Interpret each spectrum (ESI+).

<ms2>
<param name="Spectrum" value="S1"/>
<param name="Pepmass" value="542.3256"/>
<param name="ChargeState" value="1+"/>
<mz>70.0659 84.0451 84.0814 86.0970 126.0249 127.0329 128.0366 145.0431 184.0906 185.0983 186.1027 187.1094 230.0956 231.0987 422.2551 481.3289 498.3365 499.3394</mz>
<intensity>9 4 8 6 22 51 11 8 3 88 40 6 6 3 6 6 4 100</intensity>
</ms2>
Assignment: Fragments with one fitting formula: 86.0970 C5H12N+, 84.0814 C5H10N+. No confident formula. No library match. It comes off at 8.6 min.

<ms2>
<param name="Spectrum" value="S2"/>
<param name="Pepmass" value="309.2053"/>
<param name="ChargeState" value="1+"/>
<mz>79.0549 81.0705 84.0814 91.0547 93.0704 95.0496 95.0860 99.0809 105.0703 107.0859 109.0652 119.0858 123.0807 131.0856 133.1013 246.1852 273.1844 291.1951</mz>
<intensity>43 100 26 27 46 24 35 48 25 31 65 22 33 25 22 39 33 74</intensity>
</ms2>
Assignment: Precursor loses H2O to 291.1951, 2 H2O to 273.1844. Fragments with one fitting formula: 133.1013 C10H13+, 131.0856 C10H11+, 123.0807 C8H11O+, 119.0858 C9H11+, 109.0652 C7H9O+, 107.0859 C8H11+, 105.0703 C8H9+, 99.0809 C6H11O+, 95.0860 C7H11+, 95.0496 C6H7O+, 93.0704 C7H9+, 91.0547 C7H7+, 84.0814 C5H10N+, 81.0705 C6H9+, 79.0549 C6H7+. Often a marker: 91.0547 (benzyl or tropylium), 84.0814 (lysine or pipecolate immonium); isomers are possible. No confident formula. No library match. It comes off at 8.6 min.

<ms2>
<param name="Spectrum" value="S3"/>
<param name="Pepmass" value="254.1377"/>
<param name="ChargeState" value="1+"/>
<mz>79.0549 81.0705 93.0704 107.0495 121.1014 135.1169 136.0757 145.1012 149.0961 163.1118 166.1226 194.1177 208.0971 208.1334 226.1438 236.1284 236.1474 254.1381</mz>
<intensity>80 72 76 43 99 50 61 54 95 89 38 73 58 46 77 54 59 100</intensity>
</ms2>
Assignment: Precursor loses H2O to 236.1284, CO to 226.1438, C2H6O to 208.0971, C2H4O2 to 194.1177. Fragments with one fitting formula: 166.1226 C10H16NO+, 163.1118 C11H15O+, 149.0961 C10H13O+, 145.1012 C11H13+, 136.0757 C8H10NO+, 135.1169 C10H15+, 121.1014 C9H13+, 107.0495 C7H7O+, 93.0704 C7H9+, 81.0705 C6H9+, 79.0549 C6H7+. Often a marker: 136.0757 (tyrosine immonium); isomers are possible. No confident formula. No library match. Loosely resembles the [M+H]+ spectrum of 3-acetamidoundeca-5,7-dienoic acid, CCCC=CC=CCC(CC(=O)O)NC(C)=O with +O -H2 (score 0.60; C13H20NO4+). It comes off at 8.6 min.

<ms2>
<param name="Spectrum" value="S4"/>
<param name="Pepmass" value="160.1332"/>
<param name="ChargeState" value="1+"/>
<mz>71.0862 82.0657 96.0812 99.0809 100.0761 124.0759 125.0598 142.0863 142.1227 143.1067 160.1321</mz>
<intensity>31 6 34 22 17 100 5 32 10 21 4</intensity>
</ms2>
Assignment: Ion formula C8H18NO2+; adduct and structure open. It comes off at 8.6 min.

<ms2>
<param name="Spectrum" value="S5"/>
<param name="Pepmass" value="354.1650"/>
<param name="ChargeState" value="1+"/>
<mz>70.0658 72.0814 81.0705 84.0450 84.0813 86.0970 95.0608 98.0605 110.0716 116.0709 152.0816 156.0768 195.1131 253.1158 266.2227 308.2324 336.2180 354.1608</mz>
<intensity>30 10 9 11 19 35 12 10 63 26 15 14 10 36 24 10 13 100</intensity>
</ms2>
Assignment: Fragments with one fitting formula: 156.0768 C6H10N3O2+, 152.0816 C7H10N3O+, 116.0709 C5H10NO2+, 110.0716 C5H8N3+, 98.0605 C5H8NO+, 95.0608 C5H7N2+, 86.0970 C5H12N+, 84.0813 C5H10N+, 84.0450 C4H6NO+, 81.0705 C6H9+, 72.0814 C4H10N+, 70.0658 C4H8N+. Often a marker: 110.0716 (histidine immonium), 86.0970 (leucine or isoleucine immonium), 84.0813 (lysine or pipecolate immonium); isomers are possible. No confident formula. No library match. It comes off at 8.7 min.

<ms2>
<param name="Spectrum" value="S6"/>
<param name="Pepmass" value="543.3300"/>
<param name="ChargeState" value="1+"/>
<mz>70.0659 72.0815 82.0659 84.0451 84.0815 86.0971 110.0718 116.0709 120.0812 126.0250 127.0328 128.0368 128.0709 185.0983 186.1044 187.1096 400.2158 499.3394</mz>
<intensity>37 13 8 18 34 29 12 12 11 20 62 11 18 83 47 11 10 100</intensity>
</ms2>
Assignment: Fragments with one fitting formula: 128.0709 C6H10NO2+, 120.0812 C8H10N+, 116.0709 C5H10NO2+, 110.0718 C5H8N3+, 86.0971 C5H12N+, 84.0815 C5H10N+, 84.0451 C4H6NO+, 82.0659 C5H8N+. Often a marker: 86.0971 (leucine or isoleucine immonium), 84.0815 (lysine or pipecolate immonium), 84.0451 (glutamate or glutamine fragment); isomers are possible. No confident formula. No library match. It comes off at 8.7 min.

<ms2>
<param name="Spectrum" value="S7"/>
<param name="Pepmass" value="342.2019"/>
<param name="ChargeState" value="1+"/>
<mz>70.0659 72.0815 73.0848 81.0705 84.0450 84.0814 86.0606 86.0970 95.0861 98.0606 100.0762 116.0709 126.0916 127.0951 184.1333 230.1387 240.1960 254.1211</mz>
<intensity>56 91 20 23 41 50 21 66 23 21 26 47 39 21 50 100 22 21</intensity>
<label>"C4H8N+" "C4H10N+" "" "C6H9+" "C4H6NO+" "C5H10N+" "C4H8NO+" "C5H12N+" "C7H11+" "C5H8NO+" "C5H10NO+" "C5H10NO2+" "C7H12NO+" "" "C10H18NO2+" "C11H20NO4+" "C14H26NO2+" ""</label>
</ms2>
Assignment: Ion formula probably C16H28N3O5+. A better scan would help confirm this. It comes off at 8.7 min.
Candidates, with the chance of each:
  Glu-Ile-Val, CCC(C)C(NC(=O)C(N)CCC(=O)O)C(=O)NC(C(=O)O)C(C)C as [M+H-H2O]+: 8%
  CCC(C)C(NC(=O)C1CCC(=O)N1)C(=O)NC(C(=O)O)C(C)C as [M+H]+ (in silico): 6%
  something else: 86%

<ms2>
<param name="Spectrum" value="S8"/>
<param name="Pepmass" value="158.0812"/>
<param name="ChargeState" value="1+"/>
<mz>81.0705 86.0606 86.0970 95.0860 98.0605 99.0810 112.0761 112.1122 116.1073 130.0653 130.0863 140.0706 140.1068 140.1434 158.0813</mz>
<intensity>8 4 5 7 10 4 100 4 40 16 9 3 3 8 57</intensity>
<label>"C6H9+ (loss of CH3NO3)" "" "C5H12N+ (loss of C2O3)" "" "C5H8NO+ (loss of C2H4O2)" "C6H11O+ (loss of CHNO2)" "C6H10NO+ (loss of CH2O2)" "" "" "" "C6H12NO2+ (loss of CO)" "" "" "" "C7H12NO3+ (precursor)"</label>
</ms2>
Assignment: Ion C7H12NO3+, likely [M+H]+ of C7H11NO3; structure open. It comes off at 8.7 min.
Candidates, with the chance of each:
  N-acetylproline, CC(=O)N1CCCC1C(=O)O as [M+H]+: 7%
  2-aminoheptanedioic acid, NC(CCCCC(=O)O)C(=O)O as [M+H-H2O]+: 6%
  something else: 87%

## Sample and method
Source: Streptomyces pratensis
Mass spectrometer: Q Exactive
Sample: medium: SY; extract: PBS; genotype: wild type
Project: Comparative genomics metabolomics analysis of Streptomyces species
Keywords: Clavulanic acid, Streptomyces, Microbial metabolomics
